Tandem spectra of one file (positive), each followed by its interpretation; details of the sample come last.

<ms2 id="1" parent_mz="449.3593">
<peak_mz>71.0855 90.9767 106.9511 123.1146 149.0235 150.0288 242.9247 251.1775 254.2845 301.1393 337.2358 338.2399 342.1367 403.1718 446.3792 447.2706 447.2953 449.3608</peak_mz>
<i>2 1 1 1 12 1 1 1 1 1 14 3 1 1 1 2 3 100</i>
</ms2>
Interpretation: The ion is C26H50NaO4+. A better scan would help confirm this. tR 2241 s.

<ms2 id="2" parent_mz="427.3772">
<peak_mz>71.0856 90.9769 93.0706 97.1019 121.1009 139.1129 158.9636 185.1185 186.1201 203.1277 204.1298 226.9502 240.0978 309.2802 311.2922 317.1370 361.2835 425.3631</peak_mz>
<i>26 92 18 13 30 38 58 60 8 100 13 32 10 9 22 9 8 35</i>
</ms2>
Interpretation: C26H51O4+; most likely C26H50O4 as [M+H]+. No structure assigned. A better scan would help confirm this. (p = 0.84). tR 2243 s.
Structure candidates for C26H50O4 [M+H]+, most likely first: 0.30 Dioctyl sebacate, CCCCCCCCOC(=O)CCCCCCCCC(=O)OCCCCCCCC; 0.08 bis (2ethylhexyl) sebacate, CCCCC(CC)COC(=O)CCCCCCCCC(=O)OCC(CC)CCCC; 0.04 dioctan-2-yl decanedioate, CCCCCCC(C)OC(=O)CCCCCCCCC(=O)OC(C)CCCCCC; 0.03 bis(2-ethylhexyl) 2-ethyloctanedioate, CCCCC(CC)COC(=O)CCCCCC(CC)C(=O)OCC(CC)CCCC; 0.55 not listed
Assigned peaks: 71.0856 C5H11+; 93.0706 C7H9+; 97.1019 C7H13+; 121.1009 C9H13+; 139.1129 C9H15O+; 185.1185 C10H17O3+; 203.1277 C10H19O4+; 309.2802 C20H37O2+

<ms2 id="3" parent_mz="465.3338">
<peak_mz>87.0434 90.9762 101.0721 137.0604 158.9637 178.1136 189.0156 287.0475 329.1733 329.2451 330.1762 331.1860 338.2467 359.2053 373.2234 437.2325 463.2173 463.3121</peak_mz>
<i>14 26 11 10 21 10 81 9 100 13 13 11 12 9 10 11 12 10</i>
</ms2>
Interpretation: Best ion formula, uncertain: C26H50KO4+. This ion alone may not settle the call. Some main peaks are unassigned, so the spectrum may be mixed. tR 2243 s.

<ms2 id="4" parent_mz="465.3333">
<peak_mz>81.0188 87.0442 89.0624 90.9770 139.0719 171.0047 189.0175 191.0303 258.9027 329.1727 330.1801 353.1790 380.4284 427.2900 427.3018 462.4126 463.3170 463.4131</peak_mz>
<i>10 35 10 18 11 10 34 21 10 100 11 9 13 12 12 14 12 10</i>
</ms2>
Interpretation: The ion is C26H50KO4+. This ion alone may not settle the call. Some main peaks are unassigned, so the spectrum may be mixed. tR 2245 s.

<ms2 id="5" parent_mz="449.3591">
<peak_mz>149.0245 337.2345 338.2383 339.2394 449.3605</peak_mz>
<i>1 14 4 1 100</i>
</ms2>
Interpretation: C26H50NaO4+; most likely C26H50O4 as [M+Na]+. No structure assigned. (p = 0.78). tR 2245 s.
Structure candidates for C26H50O4 [M+Na]+, most likely first: 0.30 Dioctyl sebacate, CCCCCCCCOC(=O)CCCCCCCCC(=O)OCCCCCCCC; 0.10 bis (2ethylhexyl) sebacate, CCCCC(CC)COC(=O)CCCCCCCCC(=O)OCC(CC)CCCC; 0.05 bis(6-methylheptyl) decanedioate, CC(C)CCCCCOC(=O)CCCCCCCCC(=O)OCCCCCC(C)C; 0.03 dioctan-2-yl decanedioate, CCCCCCC(C)OC(=O)CCCCCCCCC(=O)OC(C)CCCCCC; 0.52 not listed
Assigned peaks: 337.2345 C18H34NaO4+; 449.3605 precursor

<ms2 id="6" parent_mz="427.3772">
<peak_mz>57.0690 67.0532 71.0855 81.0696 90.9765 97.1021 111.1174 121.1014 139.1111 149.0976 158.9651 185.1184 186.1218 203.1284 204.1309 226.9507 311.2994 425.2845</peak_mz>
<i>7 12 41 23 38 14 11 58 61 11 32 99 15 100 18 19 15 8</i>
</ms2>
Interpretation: C26H51O4+; most likely C26H50O4 as [M+H]+. No structure assigned. (p = 0.90). tR 2247 s.
Structure candidates for C26H50O4 [M+H]+, most likely first: 0.30 Dioctyl sebacate, CCCCCCCCOC(=O)CCCCCCCCC(=O)OCCCCCCCC; 0.09 bis (2ethylhexyl) sebacate, CCCCC(CC)COC(=O)CCCCCCCCC(=O)OCC(CC)CCCC; 0.05 dioctan-2-yl decanedioate, CCCCCCC(C)OC(=O)CCCCCCCCC(=O)OC(C)CCCCCC; 0.04 bis(2-ethylhexyl) 2-ethyloctanedioate, CCCCC(CC)COC(=O)CCCCCC(CC)C(=O)OCC(CC)CCCC; 0.52 not listed
Assigned peaks: 57.0690 C4H9+; 71.0855 C5H11+; 81.0696 C6H9+; 97.1021 C7H13+; 111.1174 C8H15+; 121.1014 C9H13+; 139.1111 C9H15O+; 185.1184 C10H17O3+; 203.1284 C10H19O4+

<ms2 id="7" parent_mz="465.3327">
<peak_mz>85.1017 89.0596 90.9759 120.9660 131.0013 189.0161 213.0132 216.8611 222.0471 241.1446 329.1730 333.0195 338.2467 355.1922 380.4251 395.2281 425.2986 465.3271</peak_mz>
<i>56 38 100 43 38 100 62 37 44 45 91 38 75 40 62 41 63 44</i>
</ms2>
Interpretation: Best ion formula, uncertain: C26H50KO4+. This ion alone may not settle the call. Some main peaks are unassigned, so the spectrum may be mixed. tR 2247 s.

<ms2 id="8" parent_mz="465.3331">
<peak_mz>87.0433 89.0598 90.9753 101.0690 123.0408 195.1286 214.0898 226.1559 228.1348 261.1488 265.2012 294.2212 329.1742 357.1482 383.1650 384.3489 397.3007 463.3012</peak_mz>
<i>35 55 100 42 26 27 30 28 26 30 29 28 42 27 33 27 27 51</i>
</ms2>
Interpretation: The ion is C26H50KO4+. This ion alone may not settle the call. Some main peaks are unassigned, so the spectrum may be mixed. tR 2249 s.

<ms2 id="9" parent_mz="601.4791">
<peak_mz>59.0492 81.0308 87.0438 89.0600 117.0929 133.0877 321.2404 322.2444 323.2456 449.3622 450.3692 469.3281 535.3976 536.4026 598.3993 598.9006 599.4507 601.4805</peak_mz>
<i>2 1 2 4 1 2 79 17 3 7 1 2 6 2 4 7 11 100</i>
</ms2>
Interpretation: C36H66NaO5+; most likely C36H66O5 as [M+Na]+. No structure assigned. (p = 0.71). tR 2250 s.
Structure candidates for C36H66O5 [M+Na]+, most likely first: 0.07 CCCCCCC(O)CC=CCCCCCCCC(=O)OC(=O)CCCCCCCC=CCC(O)CCCCCC; 0.06 12-[(12R)-12-hydroxyoctadec-9-enoyl]oxyoctadec-2-enoic acid, CCCCCCC(O)CC=CCCCCCCCC(=O)OC(CCCCCC)CCCCCCCCC=CC(=O)O; 0.87 not listed
Assigned peaks: 321.2404 C18H34NaO3+; 601.4805 precursor

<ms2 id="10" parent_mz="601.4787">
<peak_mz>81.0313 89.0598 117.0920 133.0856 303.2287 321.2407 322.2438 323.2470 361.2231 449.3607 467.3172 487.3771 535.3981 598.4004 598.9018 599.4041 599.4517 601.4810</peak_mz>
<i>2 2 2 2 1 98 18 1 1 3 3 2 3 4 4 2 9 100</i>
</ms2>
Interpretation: C36H66NaO5+; most likely C36H66O5 as [M+Na]+. No structure assigned. (p = 0.73). tR 2252 s.
Structure candidates for C36H66O5 [M+Na]+, most likely first: 0.07 CCCCCCC(O)CC=CCCCCCCCC(=O)OC(=O)CCCCCCCC=CCC(O)CCCCCC; 0.06 12-[(12R)-12-hydroxyoctadec-9-enoyl]oxyoctadec-2-enoic acid, CCCCCCC(O)CC=CCCCCCCCC(=O)OC(CCCCCC)CCCCCCCCC=CC(=O)O; 0.87 not listed
Assigned peaks: 321.2407 C18H34NaO3+; 601.4810 precursor

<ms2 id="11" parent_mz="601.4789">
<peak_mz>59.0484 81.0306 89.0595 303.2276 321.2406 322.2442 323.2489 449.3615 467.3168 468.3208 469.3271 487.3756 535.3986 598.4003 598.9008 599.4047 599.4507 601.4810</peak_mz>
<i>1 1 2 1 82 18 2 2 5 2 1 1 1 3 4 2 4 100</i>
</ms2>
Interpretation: C36H66NaO5+; most likely C36H66O5 as [M+Na]+. No structure assigned. (p = 0.73). tR 2253 s.
Structure candidates for C36H66O5 [M+Na]+, most likely first: 0.07 CCCCCCC(O)CC=CCCCCCCCC(=O)OC(=O)CCCCCCCC=CCC(O)CCCCCC; 0.06 12-[(12R)-12-hydroxyoctadec-9-enoyl]oxyoctadec-2-enoic acid, CCCCCCC(O)CC=CCCCCCCCC(=O)OC(CCCCCC)CCCCCCCCC=CC(=O)O; 0.87 not listed
Assigned peaks: 321.2406 C18H34NaO3+; 601.4810 precursor

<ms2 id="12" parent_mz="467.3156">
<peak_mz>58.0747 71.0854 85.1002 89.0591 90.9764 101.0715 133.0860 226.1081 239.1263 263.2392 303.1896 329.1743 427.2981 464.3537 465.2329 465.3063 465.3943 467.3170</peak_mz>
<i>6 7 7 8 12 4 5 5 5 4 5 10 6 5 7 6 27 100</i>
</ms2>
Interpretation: Best ion formula, uncertain: C30H43O4+. May be an in-source fragment. tR 2253 s.

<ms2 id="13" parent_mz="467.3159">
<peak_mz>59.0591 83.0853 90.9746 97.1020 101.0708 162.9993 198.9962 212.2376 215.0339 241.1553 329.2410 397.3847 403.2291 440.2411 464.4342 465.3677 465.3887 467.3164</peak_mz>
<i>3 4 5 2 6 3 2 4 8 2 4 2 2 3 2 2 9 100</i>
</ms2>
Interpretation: Best ion formula, uncertain: C30H43O4+. May be an in-source fragment. tR 2255 s.

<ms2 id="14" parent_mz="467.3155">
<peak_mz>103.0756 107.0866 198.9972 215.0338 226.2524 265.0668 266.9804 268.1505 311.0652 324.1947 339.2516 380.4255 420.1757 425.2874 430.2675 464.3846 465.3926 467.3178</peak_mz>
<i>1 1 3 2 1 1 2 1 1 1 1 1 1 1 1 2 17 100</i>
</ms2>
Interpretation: Best ion formula, uncertain: C30H43O4+. May be an in-source fragment. tR 2256 s.

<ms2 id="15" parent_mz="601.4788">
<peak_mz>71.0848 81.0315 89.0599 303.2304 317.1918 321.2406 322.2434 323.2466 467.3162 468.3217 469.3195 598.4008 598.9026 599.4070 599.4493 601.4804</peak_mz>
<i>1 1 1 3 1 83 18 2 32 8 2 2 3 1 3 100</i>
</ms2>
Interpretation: C36H66NaO5+; most likely C36H66O5 as [M+Na]+. No structure assigned. (p = 0.80). tR 2257 s.
Assigned peaks: 321.2406 C18H34NaO3+; 601.4804 precursor

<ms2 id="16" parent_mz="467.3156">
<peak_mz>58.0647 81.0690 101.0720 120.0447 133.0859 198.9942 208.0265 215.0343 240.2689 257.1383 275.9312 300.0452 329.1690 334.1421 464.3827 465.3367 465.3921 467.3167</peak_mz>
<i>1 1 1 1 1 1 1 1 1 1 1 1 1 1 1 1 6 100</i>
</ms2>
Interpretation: Fragments with one fitting formula: 133.0859 C6H13O3+, 58.0647 C3H8N+. Possible markers: 133.0859 (polyethylene glycol unit). No confident formula. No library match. tR 2258 s.

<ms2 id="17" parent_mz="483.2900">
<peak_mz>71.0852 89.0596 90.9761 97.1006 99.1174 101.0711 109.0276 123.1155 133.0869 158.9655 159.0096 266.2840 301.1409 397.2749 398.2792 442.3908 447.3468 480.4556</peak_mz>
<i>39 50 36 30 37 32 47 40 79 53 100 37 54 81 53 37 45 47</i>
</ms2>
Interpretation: Fragments with one fitting formula: 133.0869 C6H13O3+, 101.0711 C4H9N2O+, 99.1174 C7H15+, 89.0596 C4H9O2+, 71.0852 C5H11+. Possible markers: 133.0869 (polyethylene glycol unit), 89.0596 (polyethylene glycol unit). No confident formula. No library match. tR 2258 s.

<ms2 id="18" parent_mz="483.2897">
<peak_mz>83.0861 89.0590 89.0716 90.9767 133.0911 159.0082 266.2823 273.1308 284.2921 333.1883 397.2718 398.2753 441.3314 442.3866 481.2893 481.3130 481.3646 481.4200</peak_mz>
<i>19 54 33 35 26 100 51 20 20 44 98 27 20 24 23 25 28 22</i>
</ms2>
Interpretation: Fragments with one fitting formula: 89.0716 C3H9N2O+, 83.0861 C6H11+. No confident formula. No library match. tR 2260 s.

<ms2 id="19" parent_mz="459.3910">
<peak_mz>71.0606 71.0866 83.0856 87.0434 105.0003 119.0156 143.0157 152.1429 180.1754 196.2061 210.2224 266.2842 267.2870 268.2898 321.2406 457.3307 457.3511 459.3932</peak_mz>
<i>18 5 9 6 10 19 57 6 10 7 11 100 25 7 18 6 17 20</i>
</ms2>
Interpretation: Fragments with one fitting formula: 83.0856 C6H11+, 71.0606 C3H7N2+. No confident formula. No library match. tR 2260 s.

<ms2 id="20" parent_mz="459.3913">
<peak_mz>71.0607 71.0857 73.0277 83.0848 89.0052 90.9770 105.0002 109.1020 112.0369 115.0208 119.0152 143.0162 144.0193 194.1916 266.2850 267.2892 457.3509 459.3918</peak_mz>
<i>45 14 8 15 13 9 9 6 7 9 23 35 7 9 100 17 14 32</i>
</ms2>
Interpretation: Fragments with one fitting formula: 109.1020 C8H13+, 71.0857 C5H11+, 71.0607 C3H7N2+. No confident formula. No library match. tR 2261 s.

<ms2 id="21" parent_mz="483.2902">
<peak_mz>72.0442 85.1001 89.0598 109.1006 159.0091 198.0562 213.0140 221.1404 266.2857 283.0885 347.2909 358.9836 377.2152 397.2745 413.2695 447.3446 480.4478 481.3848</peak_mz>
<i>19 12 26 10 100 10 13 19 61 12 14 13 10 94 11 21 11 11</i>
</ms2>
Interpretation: Fragments with one fitting formula: 89.0598 C4H9O2+, 72.0442 C3H6NO+. Possible markers: 89.0598 (polyethylene glycol unit). No confident formula. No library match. tR 2261 s.

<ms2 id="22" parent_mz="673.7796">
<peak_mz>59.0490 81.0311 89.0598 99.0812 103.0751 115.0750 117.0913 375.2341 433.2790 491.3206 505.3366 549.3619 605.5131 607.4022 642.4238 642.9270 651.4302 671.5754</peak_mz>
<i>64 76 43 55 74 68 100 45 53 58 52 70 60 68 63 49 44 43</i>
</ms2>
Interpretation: Fragments with one fitting formula: 117.0913 C6H13O2+, 99.0812 C6H11O+, 89.0598 C4H9O2+, 59.0490 C3H7O+. Possible markers: 89.0598 (polyethylene glycol unit). No confident formula. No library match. tR 2266 s.

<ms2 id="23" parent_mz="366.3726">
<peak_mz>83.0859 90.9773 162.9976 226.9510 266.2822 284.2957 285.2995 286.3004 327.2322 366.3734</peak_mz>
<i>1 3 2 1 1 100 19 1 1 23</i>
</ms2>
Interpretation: [M+H]+ of C24H47NO; a weak lead is N-cyclohexyloctadecanamide, CCCCCCCCCCCCCCCCCC(=O)NC1CCCCC1 or something close to it. (p = 0.66). tR 2269 s.
Structure candidates for C24H47NO [M+H]+, most likely first: 0.66 N-cyclohexyloctadecanamide, CCCCCCCCCCCCCCCCCC(=O)NC1CCCCC1; 0.34 not listed
Assigned peaks: 284.2957 C18H38NO+; 366.3734 precursor

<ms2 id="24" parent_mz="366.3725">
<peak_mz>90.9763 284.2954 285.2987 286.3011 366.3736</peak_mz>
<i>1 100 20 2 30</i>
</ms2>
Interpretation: [M+H]+ of C24H47NO; a weak lead is N-cyclohexyloctadecanamide, CCCCCCCCCCCCCCCCCC(=O)NC1CCCCC1 or something close to it. (p = 0.66). tR 2272 s.
Structure candidates for C24H47NO [M+H]+, most likely first: 0.66 N-cyclohexyloctadecanamide, CCCCCCCCCCCCCCCCCC(=O)NC1CCCCC1; 0.34 not listed
Assigned peaks: 284.2954 C18H38NO+; 366.3736 precursor

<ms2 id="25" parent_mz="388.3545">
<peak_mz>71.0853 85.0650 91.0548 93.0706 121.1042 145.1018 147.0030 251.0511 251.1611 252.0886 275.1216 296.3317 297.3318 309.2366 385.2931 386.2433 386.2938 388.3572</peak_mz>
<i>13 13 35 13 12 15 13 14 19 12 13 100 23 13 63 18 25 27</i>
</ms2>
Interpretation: The ion is C24H47NNaO+. This ion alone may not settle the call. tR 2272 s.

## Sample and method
Organism: Streptomyces
Mass spectrometer: maXis
Preparation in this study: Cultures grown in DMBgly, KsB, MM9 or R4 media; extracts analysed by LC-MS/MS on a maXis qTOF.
Strain: DH12
Medium: R4
Dataset: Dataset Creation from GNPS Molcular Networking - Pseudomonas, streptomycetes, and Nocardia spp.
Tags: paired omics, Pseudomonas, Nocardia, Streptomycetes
